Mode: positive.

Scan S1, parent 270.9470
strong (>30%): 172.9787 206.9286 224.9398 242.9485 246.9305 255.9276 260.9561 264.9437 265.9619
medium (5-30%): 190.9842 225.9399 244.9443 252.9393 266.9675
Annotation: Likely inorganic or metal-containing ion. (p = 0.65). Retention time: 0.5 min.

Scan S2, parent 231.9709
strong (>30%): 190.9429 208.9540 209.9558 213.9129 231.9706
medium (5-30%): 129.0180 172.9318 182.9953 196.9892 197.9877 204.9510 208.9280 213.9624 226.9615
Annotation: Likely inorganic or metal-containing ion. (p = 0.65). Retention time: 0.5 min.

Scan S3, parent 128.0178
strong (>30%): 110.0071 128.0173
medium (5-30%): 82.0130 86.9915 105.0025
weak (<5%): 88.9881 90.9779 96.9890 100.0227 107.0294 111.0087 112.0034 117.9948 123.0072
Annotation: Neutral losses: H2O to 110.0071, CH2O2 to 82.0130. Retention time: 0.3 min.

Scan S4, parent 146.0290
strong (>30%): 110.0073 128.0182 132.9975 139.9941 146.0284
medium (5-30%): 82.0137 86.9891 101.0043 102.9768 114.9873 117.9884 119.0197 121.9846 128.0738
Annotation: Neutral losses: H2O to 128.0182, CH5N to 114.9873, 2 H2O to 110.0073. Retention time: 0.4 min.

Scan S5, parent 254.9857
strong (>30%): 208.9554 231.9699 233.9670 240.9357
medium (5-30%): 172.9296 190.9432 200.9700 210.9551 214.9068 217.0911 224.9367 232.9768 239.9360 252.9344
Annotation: Likely inorganic or metal-containing ion. (p = 0.65). Retention time: 0.5 min.

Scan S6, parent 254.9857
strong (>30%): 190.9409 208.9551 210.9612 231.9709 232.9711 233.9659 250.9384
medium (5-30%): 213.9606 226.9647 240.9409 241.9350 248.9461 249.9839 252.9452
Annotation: Likely inorganic or metal-containing ion. (p = 0.65). Retention time: 0.4 min.

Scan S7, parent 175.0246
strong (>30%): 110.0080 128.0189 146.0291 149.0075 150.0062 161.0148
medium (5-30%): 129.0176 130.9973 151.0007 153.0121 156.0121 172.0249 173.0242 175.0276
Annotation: Neutral losses: CH2O2 to 129.0176. Small ions: 129.0176 C5H5O4+. Retention time: 0.5 min.

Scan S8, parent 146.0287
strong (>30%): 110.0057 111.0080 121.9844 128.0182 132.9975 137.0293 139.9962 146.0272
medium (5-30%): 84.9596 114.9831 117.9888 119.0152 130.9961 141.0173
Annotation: Neutral losses: H2O to 128.0182. Retention time: 0.3 min.

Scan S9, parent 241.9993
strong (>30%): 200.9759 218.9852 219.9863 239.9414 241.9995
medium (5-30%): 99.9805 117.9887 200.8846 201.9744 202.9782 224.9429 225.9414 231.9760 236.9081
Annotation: Likely inorganic or metal-containing ion. (p = 0.65). Retention time: 0.5 min.

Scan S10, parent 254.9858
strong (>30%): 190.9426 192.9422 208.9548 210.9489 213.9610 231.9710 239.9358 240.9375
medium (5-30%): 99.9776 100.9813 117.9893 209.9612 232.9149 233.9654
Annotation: Likely inorganic or metal-containing ion. (p = 0.65). Retention time: 0.4 min.

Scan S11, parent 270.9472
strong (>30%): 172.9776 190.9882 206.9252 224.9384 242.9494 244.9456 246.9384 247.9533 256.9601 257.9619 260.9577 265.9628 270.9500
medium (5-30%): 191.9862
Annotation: Likely inorganic or metal-containing ion. (p = 0.65). Retention time: 0.5 min.

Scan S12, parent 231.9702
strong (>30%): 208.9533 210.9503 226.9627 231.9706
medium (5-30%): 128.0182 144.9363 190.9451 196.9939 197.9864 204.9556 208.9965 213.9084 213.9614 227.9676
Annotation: Likely inorganic or metal-containing ion. (p = 0.65). Retention time: 0.5 min.

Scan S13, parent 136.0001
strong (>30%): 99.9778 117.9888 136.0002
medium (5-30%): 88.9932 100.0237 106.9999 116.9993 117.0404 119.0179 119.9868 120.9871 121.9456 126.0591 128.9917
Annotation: Best ion formula, uncertain: C4H3NNaO3+. Retention time: 0.4 min.

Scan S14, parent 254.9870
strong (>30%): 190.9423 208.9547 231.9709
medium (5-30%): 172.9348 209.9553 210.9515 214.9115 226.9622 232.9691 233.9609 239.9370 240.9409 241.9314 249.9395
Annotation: Likely inorganic or metal-containing ion. (p = 0.65). Retention time: 0.5 min.

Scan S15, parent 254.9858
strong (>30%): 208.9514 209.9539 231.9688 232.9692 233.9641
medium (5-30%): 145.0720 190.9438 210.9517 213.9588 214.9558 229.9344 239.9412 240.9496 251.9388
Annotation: Likely inorganic or metal-containing ion. (p = 0.65). Retention time: 0.5 min.

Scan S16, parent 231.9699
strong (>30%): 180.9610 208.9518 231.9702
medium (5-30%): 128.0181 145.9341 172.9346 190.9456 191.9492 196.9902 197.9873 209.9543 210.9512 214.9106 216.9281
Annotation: Likely inorganic or metal-containing ion. (p = 0.65). Retention time: 0.4 min.

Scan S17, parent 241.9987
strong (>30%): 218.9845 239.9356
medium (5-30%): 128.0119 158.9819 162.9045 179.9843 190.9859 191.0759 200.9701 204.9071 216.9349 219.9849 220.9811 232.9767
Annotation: Likely inorganic or metal-containing ion. (p = 0.65). Retention time: 0.5 min.

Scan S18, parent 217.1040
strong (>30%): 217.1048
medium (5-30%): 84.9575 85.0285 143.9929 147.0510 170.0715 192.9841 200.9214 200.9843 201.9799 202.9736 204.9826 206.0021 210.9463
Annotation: No confident match or formula. Retention time: 0.5 min.

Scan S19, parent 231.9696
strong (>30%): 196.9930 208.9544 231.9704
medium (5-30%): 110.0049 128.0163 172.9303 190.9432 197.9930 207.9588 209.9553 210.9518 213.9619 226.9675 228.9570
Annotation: Likely inorganic or metal-containing ion. (p = 0.65). Retention time: 0.4 min.

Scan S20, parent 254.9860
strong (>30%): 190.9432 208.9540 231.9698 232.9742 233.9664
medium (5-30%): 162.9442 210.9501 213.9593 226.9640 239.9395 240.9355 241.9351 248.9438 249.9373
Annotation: Likely inorganic or metal-containing ion. (p = 0.65). Retention time: 0.5 min.

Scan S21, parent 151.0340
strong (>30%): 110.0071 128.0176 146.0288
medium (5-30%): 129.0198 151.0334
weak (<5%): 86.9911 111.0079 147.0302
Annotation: Probably not a sample metabolite as such: magnesium adduct ion, MgC5H7N2O2+. (p = 0.56). Retention time: 0.3 min.

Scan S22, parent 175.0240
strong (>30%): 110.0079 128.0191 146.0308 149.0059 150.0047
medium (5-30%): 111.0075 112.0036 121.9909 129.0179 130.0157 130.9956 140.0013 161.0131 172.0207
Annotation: Neutral losses: CH2O2 to 129.0179, CH2O2 + H2O to 111.0075. Small ions: 129.0179 C5H5O4+, 111.0075 C5H3O3+. Retention time: 0.5 min.

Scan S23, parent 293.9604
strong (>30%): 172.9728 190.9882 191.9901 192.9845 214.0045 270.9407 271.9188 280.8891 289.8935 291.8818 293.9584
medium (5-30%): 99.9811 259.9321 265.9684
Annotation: Likely inorganic or metal-containing ion. (p = 0.65). Retention time: 0.4 min.

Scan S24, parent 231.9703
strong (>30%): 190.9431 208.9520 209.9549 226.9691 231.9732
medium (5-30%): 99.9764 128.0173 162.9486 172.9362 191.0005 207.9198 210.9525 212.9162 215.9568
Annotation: Likely inorganic or metal-containing ion. (p = 0.65). Retention time: 0.5 min.

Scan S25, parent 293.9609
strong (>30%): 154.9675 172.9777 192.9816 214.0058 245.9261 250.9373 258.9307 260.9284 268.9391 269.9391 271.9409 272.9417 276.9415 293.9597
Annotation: Likely inorganic or metal-containing ion. (p = 0.65). Retention time: 0.4 min.

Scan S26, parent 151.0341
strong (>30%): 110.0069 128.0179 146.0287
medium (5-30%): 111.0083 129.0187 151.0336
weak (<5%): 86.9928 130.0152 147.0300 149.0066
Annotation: Probably not a sample metabolite as such: magnesium adduct ion, MgC5H7N2O2+. (p = 0.56). Retention time: 0.3 min.

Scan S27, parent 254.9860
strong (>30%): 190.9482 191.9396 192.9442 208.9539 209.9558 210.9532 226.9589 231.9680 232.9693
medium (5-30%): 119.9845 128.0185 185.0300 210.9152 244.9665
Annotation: Likely inorganic or metal-containing ion. (p = 0.65). Retention time: 0.6 min.

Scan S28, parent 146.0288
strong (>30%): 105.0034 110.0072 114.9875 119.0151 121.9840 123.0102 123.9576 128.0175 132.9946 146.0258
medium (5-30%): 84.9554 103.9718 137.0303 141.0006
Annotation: Neutral losses: H2O to 128.0175, 2 H2O to 110.0072. Retention time: 0.4 min.

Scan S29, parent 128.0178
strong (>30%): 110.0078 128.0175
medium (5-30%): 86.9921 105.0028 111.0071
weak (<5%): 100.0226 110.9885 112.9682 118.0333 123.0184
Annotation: Neutral losses: H2O to 110.0078, CO to 100.0226. Retention time: 0.3 min.

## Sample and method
Organism listed for the study: Sediment community
Acquired on: maXis
Sample metadata: method: maXis; extract: methanol; material: sediment extract
Dataset: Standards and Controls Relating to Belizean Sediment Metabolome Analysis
